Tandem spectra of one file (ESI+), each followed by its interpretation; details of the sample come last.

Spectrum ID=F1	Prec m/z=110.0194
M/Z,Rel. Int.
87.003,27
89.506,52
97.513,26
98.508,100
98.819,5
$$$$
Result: Likely magnesium adduct ion: MgC2H7O2Na+. This scan alone may not settle the call. Elutes at 194 s.

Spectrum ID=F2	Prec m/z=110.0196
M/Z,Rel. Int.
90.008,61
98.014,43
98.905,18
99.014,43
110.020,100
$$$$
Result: Likely magnesium adduct ion: MgC2H7O2Na+. This scan alone may not settle the call. Elutes at 217 s.

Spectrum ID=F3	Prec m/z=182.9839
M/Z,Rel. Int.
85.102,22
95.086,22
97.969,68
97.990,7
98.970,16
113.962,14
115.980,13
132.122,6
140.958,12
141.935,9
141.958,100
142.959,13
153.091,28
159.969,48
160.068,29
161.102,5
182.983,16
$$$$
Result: Reads as inorganic or metal-containing ion. This scan alone may not settle the call. Elutes at 236 s.

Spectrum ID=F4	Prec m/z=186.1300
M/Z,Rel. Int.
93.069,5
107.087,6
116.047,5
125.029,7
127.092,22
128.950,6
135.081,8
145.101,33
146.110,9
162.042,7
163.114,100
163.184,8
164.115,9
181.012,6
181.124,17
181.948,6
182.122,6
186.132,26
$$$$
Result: Not annotated. Elutes at 239 s.

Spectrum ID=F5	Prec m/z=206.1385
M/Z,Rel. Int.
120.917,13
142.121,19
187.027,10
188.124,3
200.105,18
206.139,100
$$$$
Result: Composition C9H20NO4+; not identified further. This scan alone may not settle the call. Elutes at 241 s.

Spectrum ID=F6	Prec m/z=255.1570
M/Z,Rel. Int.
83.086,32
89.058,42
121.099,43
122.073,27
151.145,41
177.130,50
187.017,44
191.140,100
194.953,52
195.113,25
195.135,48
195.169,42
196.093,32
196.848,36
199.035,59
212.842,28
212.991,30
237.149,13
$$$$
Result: Mass differences fit C2H4O2 to 195.135, CH2O2 + H2O to 191.140. Fragments with one fitting formula: 83.086 C6H11+. Elutes at 268 s.

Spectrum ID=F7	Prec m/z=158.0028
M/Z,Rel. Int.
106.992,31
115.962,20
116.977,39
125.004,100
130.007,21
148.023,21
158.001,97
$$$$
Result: Likely calcium adduct ion: CaC8H6O+. Elutes at 272 s.

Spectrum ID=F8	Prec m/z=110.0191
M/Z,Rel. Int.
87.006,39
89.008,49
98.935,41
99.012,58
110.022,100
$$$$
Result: Likely magnesium adduct ion: MgC2H7O2Na+. This scan alone may not settle the call. Elutes at 283 s.

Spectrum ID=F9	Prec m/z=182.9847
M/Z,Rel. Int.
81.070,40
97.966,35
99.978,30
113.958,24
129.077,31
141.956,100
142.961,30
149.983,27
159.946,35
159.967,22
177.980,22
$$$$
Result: Reads as inorganic or metal-containing ion. This scan alone may not settle the call. Elutes at 288 s.

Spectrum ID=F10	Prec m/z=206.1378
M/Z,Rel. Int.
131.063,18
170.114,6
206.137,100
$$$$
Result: Ion formula probably C9H20NO4+. This scan alone may not settle the call. Elutes at 289 s.

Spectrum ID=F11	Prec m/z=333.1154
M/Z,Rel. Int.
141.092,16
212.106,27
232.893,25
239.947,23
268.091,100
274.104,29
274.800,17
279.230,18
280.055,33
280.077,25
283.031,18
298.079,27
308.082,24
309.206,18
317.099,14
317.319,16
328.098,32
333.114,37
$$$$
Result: Mass differences fit H2O + NH3 to 298.079. Fragments with one fitting formula: 141.092 C8H13O2+. Elutes at 303 s.

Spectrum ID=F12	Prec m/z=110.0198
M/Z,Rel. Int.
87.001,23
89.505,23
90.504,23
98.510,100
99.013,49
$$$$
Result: Likely magnesium adduct ion: MgC2H7O2Na+. This scan alone may not settle the call. Elutes at 318 s.

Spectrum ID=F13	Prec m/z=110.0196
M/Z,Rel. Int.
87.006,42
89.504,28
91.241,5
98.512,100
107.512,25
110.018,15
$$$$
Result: Likely magnesium adduct ion: MgC2H7O2Na+. This scan alone may not settle the call. Elutes at 320 s.

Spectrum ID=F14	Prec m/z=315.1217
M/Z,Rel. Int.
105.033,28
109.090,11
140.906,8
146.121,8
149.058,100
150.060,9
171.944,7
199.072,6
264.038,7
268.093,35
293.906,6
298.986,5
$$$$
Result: Ion formula probably C16H20NaO5+. Elutes at 321 s.
Structure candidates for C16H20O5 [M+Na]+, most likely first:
- 2-[2-(2-prop-2-ynoxyethoxy)ethoxy]ethyl benzoate, C#CCOCCOCCOCCOC(=O)c1ccccc1: 0.24
- not listed: 0.76
Peaks:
- m/z 199.072 C11H12NaO2+
- m/z 149.058 C7H10NaO2+
- m/z 105.033 C7H5O+

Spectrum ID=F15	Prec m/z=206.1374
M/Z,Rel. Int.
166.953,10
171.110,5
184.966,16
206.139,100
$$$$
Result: Ion formula probably C9H20NO4+. This scan alone may not settle the call. Elutes at 323 s.

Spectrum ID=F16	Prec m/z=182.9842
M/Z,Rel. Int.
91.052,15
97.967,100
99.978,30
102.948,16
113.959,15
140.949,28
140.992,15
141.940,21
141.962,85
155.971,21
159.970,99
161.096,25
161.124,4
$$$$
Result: Reads as inorganic or metal-containing ion. Elutes at 324 s.

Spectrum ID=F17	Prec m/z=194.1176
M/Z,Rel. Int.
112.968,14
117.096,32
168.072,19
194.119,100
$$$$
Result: Ion formula probably C11H16NO2+. Elutes at 331 s.

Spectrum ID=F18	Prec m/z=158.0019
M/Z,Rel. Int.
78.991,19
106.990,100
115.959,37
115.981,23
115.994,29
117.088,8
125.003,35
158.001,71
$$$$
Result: Likely calcium adduct ion: CaC6H7ONa+. Elutes at 333 s.

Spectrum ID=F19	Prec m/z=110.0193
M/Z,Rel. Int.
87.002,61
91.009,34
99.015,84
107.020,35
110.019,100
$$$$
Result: Likely magnesium adduct ion: MgC2H7O2Na+. This scan alone may not settle the call. Elutes at 350 s.

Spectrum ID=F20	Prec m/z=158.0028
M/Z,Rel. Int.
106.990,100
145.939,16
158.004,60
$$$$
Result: Reads as inorganic or metal-containing ion. This scan alone may not settle the call. Elutes at 353 s.

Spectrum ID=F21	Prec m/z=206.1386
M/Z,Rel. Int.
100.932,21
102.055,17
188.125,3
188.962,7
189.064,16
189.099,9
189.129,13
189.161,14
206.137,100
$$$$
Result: Ion formula probably C9H20NO4+. Elutes at 357 s.

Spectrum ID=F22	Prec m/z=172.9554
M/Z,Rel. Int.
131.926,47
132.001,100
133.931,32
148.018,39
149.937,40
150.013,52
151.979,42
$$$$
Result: Reads as inorganic or metal-containing ion. This scan alone may not settle the call. Elutes at 365 s.

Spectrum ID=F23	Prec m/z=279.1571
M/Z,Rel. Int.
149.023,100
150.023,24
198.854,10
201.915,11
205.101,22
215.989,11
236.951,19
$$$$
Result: Ion formula probably C14H24NaO4+. Elutes at 370 s.

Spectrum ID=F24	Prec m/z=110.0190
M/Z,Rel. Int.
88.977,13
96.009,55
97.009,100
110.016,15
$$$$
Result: Likely magnesium adduct ion: MgC2H7O2Na+. This scan alone may not settle the call. Elutes at 371 s.

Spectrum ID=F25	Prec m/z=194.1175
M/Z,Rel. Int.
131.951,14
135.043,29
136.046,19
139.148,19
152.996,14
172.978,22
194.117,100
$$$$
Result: Ion formula probably C11H16NO2+. Elutes at 400 s.

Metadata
Mass spectrometer: maXis
Sample: run type: pooled QC; method: C18 reverse phase, ESI positive, maXis
Dataset: Children Saliva
Tags: Saliva Childhood Caries Health
Accession: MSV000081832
